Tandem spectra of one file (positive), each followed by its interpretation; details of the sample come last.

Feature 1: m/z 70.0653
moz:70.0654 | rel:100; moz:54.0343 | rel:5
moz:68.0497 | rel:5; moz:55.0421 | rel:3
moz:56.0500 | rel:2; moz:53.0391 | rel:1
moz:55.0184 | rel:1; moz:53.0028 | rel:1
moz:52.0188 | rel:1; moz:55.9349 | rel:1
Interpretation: C4H8N+; most likely C4H7N as [M+H]+. No structure assigned. Confidence 0.99. RT 5.6 min.
Fragment ions: 53.0391: C4H5+ (NH3 lost) | 54.0343: C3H4N+ (CH4 lost) | 56.0500: C3H6N+ (CH2 lost) | 70.0654: C4H8N+ (precursor)
Ranked candidates for C4H7N [M+H]+: 0.15 1-Pyrroline, C1=NCCC1 | 0.04 2-methylcyclopropan-1-imine, CC1CC1=N | 0.81 other

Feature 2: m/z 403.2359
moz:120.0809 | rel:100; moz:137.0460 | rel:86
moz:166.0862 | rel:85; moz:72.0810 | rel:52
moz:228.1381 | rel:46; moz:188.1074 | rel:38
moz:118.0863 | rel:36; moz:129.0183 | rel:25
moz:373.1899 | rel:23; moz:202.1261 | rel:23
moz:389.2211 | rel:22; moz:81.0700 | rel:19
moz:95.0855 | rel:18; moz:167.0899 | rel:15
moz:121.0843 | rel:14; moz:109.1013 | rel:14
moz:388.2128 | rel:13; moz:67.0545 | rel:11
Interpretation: By mass alone: 120.0809 C8H10N+, 118.0863 C5H12NO2+, 109.1013 C8H13+, 95.0855 C7H11+, 81.0700 C6H9+, 72.0810 C4H10N+, 67.0545 C5H7+. Commonly read as 120.0809 (phenylalanine immonium), though other structures fit. RT 5.6 min.

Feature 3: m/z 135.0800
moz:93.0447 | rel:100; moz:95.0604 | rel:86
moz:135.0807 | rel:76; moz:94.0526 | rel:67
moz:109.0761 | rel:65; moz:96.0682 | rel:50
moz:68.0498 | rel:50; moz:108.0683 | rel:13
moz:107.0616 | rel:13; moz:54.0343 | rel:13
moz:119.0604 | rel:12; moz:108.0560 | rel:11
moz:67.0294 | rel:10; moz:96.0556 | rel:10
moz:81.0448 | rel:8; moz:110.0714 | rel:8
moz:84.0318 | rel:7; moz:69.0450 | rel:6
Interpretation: The ion is C9H11O+. A better scan would help confirm this. Some main peaks are unassigned, so the spectrum may be mixed. RT 5.6 min.

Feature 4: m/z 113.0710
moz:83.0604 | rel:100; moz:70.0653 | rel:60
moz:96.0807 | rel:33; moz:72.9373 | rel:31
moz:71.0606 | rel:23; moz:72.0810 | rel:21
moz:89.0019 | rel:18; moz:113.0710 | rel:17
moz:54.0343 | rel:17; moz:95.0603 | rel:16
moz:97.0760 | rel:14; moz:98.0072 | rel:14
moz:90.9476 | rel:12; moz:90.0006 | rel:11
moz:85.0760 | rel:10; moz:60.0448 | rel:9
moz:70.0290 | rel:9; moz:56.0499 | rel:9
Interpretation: C5H9N2O+; most likely C5H8N2O as [M+H]+. No structure assigned. Confidence 0.77. RT 5.6 min.
Fragment ions: 54.0343: C3H4N+ (C2H5NO lost) | 56.0499: C3H6N+ (C2H3NO lost) | 60.0448: C2H6NO+ (C3H3N lost) | 70.0290: C3H4NO+ (C2H5N lost) | 70.0653: C4H8N+ (HNCO lost) | 71.0606: C3H7N2+ (C2H2O lost) | 83.0604: C4H7N2+ (CH2O lost) | 85.0760: C4H9N2+ (CO lost) | 95.0603: C5H7N2+ (H2O lost) | 113.0710: C5H9N2O+ (precursor)

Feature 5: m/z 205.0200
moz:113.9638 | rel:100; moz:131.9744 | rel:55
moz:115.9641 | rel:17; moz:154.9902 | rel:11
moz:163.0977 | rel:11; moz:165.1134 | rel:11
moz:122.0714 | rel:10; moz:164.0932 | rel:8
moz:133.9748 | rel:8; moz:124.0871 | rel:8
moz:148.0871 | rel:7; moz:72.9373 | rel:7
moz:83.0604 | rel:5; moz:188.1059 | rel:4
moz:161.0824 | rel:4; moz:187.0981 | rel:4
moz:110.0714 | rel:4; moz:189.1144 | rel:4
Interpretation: Reads as inorganic or metal-containing ion. A better scan would help confirm this. Confidence 0.78. RT 5.6 min.

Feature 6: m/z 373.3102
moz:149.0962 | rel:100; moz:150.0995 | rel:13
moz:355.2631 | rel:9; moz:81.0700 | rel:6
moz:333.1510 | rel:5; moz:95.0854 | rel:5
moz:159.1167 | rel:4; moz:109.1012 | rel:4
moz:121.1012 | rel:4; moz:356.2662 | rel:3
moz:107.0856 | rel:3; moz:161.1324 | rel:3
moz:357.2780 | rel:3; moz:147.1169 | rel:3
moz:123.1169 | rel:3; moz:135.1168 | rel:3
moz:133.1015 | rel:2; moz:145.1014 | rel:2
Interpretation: Ranked ion formulas (unconfirmed): C25H41O2+ 0.30. By mass alone: 81.0700 C6H9+. RT 5.6 min.

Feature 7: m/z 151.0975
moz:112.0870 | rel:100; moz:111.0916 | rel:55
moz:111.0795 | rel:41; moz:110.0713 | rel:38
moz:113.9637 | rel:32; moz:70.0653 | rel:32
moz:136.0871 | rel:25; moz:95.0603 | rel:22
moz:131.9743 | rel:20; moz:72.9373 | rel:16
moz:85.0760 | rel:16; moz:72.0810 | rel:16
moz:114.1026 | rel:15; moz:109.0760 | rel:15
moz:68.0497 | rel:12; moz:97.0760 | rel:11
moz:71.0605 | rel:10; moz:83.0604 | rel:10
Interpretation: Ion formula probably C7H11N4+. Confidence 0.52. RT 5.6 min.
Fragment ions: 68.0497: C4H6N+ (C3H5N3 lost) | 70.0653: C4H8N+ (C3H3N3 lost) | 71.0605: C3H7N2+ (C4H4N2 lost) | 83.0604: C4H7N2+ (C3H4N2 lost) | 85.0760: C4H9N2+ (C3H2N2 lost) | 95.0603: C5H7N2+ (C2H4N2 lost) | 97.0760: C5H9N2+ (C2H2N2 lost) | 109.0760: C6H9N2+ (CH2N2 lost) | 110.0713: C5H8N3+ (C2H3N lost) | 111.0916: C6H11N2+ (CN2 lost) | 112.0870: C5H10N3+ (C2HN lost)

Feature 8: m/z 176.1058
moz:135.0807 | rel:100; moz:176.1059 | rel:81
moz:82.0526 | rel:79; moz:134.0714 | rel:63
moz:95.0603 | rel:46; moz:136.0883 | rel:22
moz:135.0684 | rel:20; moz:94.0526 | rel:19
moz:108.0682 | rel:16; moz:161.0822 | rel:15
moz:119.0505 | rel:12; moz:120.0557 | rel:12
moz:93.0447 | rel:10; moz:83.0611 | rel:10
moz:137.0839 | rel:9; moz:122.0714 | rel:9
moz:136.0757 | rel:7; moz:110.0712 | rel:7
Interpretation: Ion formula probably C11H14NO+. The call may need more than this one scan. RT 5.6 min.

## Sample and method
Species: Mus musculus
Instrument: Q Exactive
Time: age 14.5 weeks
Treatment: air (control)
Material: feces
Method: RPLC positive mode Q Exactive
Medium: high-fat diet
Health: healthy
Genotype: Ldlr knockout
Title: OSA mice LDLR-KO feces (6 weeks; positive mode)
